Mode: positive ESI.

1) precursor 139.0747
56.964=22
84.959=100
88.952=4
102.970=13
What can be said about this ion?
Best ion formula, uncertain: C8H11O2+. Much of the strong signal is not assigned to this ion. It comes off at 0.2 min.

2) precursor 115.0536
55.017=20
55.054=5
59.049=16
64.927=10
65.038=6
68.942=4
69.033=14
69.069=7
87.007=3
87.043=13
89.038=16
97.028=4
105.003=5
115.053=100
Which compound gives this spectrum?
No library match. Formula: undetermined. Small ions: 89.038 C7H5+. It comes off at 0.2 min.

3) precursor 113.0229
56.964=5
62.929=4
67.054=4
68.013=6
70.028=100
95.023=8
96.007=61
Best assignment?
Best ion formula, uncertain: C5H5O3+. Much of the strong signal is not assigned to this ion. It comes off at 0.2 min.

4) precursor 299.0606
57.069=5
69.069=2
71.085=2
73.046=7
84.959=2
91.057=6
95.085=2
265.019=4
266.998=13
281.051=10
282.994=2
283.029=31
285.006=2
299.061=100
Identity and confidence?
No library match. Formula: undetermined. Small ions: 95.085 C7H11+, 71.085 C5H11+, 69.069 C5H9+, 57.069 C4H9+. It comes off at 0.2 min.

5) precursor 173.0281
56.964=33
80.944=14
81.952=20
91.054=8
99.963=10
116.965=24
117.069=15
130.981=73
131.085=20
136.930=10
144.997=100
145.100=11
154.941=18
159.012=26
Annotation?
Likely inorganic or metal-containing ion. This scan alone may not settle the call. It comes off at 0.3 min.

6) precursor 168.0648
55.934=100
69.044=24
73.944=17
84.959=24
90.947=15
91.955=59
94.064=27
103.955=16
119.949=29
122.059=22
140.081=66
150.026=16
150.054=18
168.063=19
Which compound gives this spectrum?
Best ion formula, uncertain: C8H10NO3+. Much of the strong signal is not assigned to this ion. It comes off at 0.4 min.

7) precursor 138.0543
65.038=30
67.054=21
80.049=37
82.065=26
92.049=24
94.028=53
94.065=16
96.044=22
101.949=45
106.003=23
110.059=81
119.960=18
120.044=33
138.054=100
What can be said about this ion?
Tentatively 1-(2-hydroxyethyl)pyrrole-2-carboxylic acid, O=C(O)c1cccn1CCO or a related isomer (C7H9NO3, [M+H-H2O]+). It comes off at 0.5 min.
Peak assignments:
  m/z 65.038 C5H5+ (C2H3NO2 lost)
  m/z 67.054 C5H7+ (C2HNO2 lost)
  m/z 80.049 C5H6N+ (C2H2O2 lost)
  m/z 82.065 C5H8N+ (C2O2 lost)
  m/z 92.049 C6H6N+ (CH2O2 lost)
  m/z 94.028 C5H4NO+ (C2H4O lost)
  m/z 94.065 C6H8N+ (CO2 lost)
  m/z 96.044 C5H6NO+ (C2H2O lost)
  m/z 110.059 C6H8NO+ (CO lost)
  m/z 120.044 C7H6NO+ (H2O lost)
  m/z 138.054 precursor
Possible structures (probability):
  1-(2-hydroxyethyl)pyrrole-2-carboxylic acid, O=C(O)c1cccn1CCO as [M+H-H2O]+: 27%
  4,5-dihydro-1H-pyrano[3,4-b]pyrrol-7-one, O=C1OCCc2cc[nH]c21 as [M+H]+: 3%
  none of these: 70%

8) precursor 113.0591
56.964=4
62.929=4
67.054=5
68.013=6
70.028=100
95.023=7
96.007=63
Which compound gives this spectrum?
Ion C6H9O2+, likely [M+H]+ of C6H8O2; structure open. Much of the strong signal is not assigned to this ion. It comes off at 0.5 min.

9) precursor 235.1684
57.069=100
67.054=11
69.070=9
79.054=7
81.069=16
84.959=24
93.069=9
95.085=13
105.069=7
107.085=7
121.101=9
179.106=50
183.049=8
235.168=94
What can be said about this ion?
Tentatively 3,5-Ditert-butyl-4-hydroxybenzaldehyde, CC(C)(C)c1cc(C=O)cc(C(C)(C)C)c1O or a related isomer (C15H22O2, [M+H]+). It comes off at 0.5 min.
Peak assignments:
  m/z 57.069 C4H9+
  m/z 67.054 C5H7+
  m/z 69.070 C5H9+
  m/z 79.054 C6H7+
  m/z 81.069 C6H9+
  m/z 93.069 C7H9+
  m/z 95.085 C7H11+
  m/z 105.069 C8H9+
  m/z 107.085 C8H11+
  m/z 121.101 C9H13+
  m/z 179.106 C11H15O2+ (C4H8 lost)
  m/z 235.168 precursor
Possible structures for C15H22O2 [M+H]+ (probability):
  3,5-Ditert-butyl-4-hydroxybenzaldehyde, CC(C)(C)c1cc(C=O)cc(C(C)(C)C)c1O: 36%
  3,5-Di-tert-butylsalicylaldehyde, CC(C)(C)c1cc(C=O)c(O)c(C(C)(C)C)c1: 12%
  none of these: 52%

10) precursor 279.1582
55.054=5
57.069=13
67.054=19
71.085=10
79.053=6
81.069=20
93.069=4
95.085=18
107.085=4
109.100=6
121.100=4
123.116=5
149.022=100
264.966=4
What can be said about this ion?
Ion C16H23O4+, likely [M+H]+ of C16H22O4; structure open. Class: Benzene and substituted derivatives. It comes off at 0.5 min.
Peak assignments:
  m/z 55.054 C4H7+
  m/z 57.069 C4H9+
  m/z 67.054 C5H7+
  m/z 71.085 C5H11+
  m/z 79.053 C6H7+
  m/z 81.069 C6H9+
  m/z 93.069 C7H9+
  m/z 95.085 C7H11+
  m/z 109.100 C8H13+
  m/z 123.116 C9H15+
  m/z 149.022 C8H5O3+
Possible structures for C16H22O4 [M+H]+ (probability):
  Dibutyl phthalate, CCCCOC(=O)c1ccccc1C(=O)OCCCC: 30%
  Diisobutyl phthalate, CC(C)COC(=O)c1ccccc1C(=O)OCC(C)C: 6%
  none of these: 64%

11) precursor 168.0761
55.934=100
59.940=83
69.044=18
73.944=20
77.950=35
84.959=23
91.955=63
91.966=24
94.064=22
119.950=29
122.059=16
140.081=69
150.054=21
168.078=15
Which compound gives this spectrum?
Best ion formula, uncertain: C7H10N3O2+. This scan alone may not settle the call. Much of the strong signal is not assigned to this ion. It comes off at 0.8 min.

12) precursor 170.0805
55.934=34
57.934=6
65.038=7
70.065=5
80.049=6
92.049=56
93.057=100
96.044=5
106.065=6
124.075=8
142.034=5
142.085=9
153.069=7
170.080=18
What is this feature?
Ion C8H12NO3+, likely [M+H]+ of C8H11NO3; structure open. It comes off at 0.8 min.
Peak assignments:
  m/z 65.038 C5H5+
  m/z 70.065 C4H8N+
  m/z 80.049 C5H6N+ (C3H6O3 lost)
  m/z 92.049 C6H6N+ (C2H6O3 lost)
  m/z 93.057 C6H7N+•
  m/z 96.044 C5H6NO+ (C3H6O2 lost)
  m/z 106.065 C7H8N+ (CH2O2 + H2O lost)
  m/z 124.075 C7H10NO+ (CH2O2 lost)
  m/z 142.085 C7H12NO2+ (CO lost)
  m/z 170.080 precursor
Possible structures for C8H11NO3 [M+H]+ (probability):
  pyridoxine, Cc1ncc(CO)c(CO)c1O: 12%
  2-hydroxy-1-[1-(2-hydroxyethyl)pyrrol-2-yl]ethanone, O=C(CO)c1cccn1CCO: 6%
  7-(hydroxymethyl)-2,3-dihydro-1H-pyrrolizine-1,2-diol, OCc1ccn2c1C(O)C(O)C2: 4%
  none of these: 78%

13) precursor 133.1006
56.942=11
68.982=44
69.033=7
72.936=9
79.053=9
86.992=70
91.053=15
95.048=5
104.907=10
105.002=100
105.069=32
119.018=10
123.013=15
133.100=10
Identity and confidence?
Composition C10H13+; not identified further. This scan alone may not settle the call. Much of the strong signal is not assigned to this ion. It comes off at 0.8 min.

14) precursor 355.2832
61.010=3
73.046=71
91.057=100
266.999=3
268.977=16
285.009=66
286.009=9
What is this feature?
Likely siloxane background ion. It comes off at 0.8 min.

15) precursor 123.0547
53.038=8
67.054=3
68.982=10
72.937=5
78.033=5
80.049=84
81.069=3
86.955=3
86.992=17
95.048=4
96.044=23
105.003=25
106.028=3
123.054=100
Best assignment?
[M+H]+ of C6H6N2O; probably Nicotinamide, NC(=O)c1cccnc1 or a near isomer. Class: Pyridines and derivatives. It comes off at 0.8 min.
Peak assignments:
  m/z 53.038 C4H5+ (C2H2N2O lost)
  m/z 78.033 C5H4N+ (CH3NO lost)
  m/z 80.049 C5H6N+ (HNCO lost)
  m/z 96.044 C5H6NO+ (HCN lost)
  m/z 123.054 precursor
Possible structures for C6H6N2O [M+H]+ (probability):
  Nicotinamide, NC(=O)c1cccnc1: 43%
  none of these: 57%

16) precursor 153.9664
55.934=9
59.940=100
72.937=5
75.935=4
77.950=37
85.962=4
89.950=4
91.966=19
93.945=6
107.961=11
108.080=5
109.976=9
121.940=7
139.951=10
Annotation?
Likely inorganic or metal-containing ion. It comes off at 0.8 min.

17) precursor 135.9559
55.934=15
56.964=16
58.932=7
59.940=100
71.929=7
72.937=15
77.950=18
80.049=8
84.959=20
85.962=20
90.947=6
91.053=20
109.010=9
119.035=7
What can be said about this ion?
Likely inorganic or metal-containing ion. It comes off at 0.8 min.

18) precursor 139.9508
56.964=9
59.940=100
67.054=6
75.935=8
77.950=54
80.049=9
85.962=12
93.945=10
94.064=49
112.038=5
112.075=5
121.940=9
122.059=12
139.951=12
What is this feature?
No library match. Formula: undetermined. Losses from the precursor: CH2O2 to 93.945. It comes off at 0.8 min.

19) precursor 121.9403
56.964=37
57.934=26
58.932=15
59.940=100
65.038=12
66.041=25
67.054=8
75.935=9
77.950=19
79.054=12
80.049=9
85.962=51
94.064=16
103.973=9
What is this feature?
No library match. Formula: undetermined. Losses from the precursor: HCl to 85.962, CO2 to 77.950. It comes off at 0.8 min.

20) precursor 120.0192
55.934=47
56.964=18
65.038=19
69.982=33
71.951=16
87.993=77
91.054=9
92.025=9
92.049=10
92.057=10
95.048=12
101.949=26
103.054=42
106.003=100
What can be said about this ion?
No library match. Formula: undetermined. Losses from the precursor: CH4O to 87.993. Small ions: 65.038 C5H5+. It comes off at 0.8 min.

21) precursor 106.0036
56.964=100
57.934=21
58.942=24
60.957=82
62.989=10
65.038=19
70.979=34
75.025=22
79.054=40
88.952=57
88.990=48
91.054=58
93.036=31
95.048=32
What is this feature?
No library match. Formula: undetermined. It comes off at 0.8 min.

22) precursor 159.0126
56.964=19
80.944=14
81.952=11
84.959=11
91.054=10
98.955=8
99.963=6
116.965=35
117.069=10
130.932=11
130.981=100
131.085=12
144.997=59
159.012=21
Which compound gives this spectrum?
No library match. Formula: undetermined. Losses from the precursor: C2H4 to 130.981, C3H6 to 116.965. It comes off at 0.8 min.

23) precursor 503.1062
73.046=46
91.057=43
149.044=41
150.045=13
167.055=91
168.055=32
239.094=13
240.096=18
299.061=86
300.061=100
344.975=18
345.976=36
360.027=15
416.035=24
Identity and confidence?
Likely siloxane background ion. It comes off at 0.8 min.

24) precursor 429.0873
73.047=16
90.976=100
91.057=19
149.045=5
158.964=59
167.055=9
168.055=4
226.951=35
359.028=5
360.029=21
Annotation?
Likely siloxane background ion. This scan alone may not settle the call. It comes off at 0.9 min.

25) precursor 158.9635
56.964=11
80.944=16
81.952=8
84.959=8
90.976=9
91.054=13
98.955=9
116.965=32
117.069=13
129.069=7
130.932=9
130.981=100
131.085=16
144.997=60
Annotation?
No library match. Formula: undetermined. It comes off at 0.9 min.

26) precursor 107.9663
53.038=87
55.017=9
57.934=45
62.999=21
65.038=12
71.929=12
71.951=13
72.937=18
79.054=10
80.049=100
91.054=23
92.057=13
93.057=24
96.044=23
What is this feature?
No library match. Formula: undetermined. It comes off at 0.9 min.

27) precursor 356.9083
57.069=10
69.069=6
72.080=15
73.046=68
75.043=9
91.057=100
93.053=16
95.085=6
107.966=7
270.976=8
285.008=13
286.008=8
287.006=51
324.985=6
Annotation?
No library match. Formula: undetermined. Small ions: 95.085 C7H11+, 93.053 C3H9O3+, 75.043 C3H7O2+, 72.080 C4H10N+, 69.069 C5H9+, 57.069 C4H9+. It comes off at 0.9 min.

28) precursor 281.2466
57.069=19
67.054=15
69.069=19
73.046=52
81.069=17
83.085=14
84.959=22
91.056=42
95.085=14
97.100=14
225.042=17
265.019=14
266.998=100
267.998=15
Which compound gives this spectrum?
Composition C18H33O2+; not identified further. Much of the strong signal is not assigned to this ion. It comes off at 0.9 min.

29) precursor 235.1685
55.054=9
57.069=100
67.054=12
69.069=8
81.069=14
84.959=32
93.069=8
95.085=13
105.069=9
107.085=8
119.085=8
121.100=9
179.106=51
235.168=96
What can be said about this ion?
Tentatively 3,5-Ditert-butyl-4-hydroxybenzaldehyde, CC(C)(C)c1cc(C=O)cc(C(C)(C)C)c1O or a related isomer (C15H22O2, [M+H]+). It comes off at 0.9 min.
Peak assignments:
  m/z 55.054 C4H7+
  m/z 57.069 C4H9+
  m/z 67.054 C5H7+
  m/z 69.069 C5H9+
  m/z 81.069 C6H9+
  m/z 93.069 C7H9+
  m/z 95.085 C7H11+
  m/z 105.069 C8H9+
  m/z 107.085 C8H11+
  m/z 119.085 C9H11+
  m/z 121.100 C9H13+
  m/z 179.106 C11H15O2+ (C4H8 lost)
  m/z 235.168 precursor
Possible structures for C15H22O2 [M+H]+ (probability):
  3,5-Ditert-butyl-4-hydroxybenzaldehyde, CC(C)(C)c1cc(C=O)cc(C(C)(C)C)c1O: 36%
  3,5-Di-tert-butylsalicylaldehyde, CC(C)(C)c1cc(C=O)c(O)c(C(C)(C)C)c1: 12%
  none of these: 52%

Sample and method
MS platform: Orbitrap Fusion Lumos
Run type: blank
Method: C18 HSS T3, positive mode
Project: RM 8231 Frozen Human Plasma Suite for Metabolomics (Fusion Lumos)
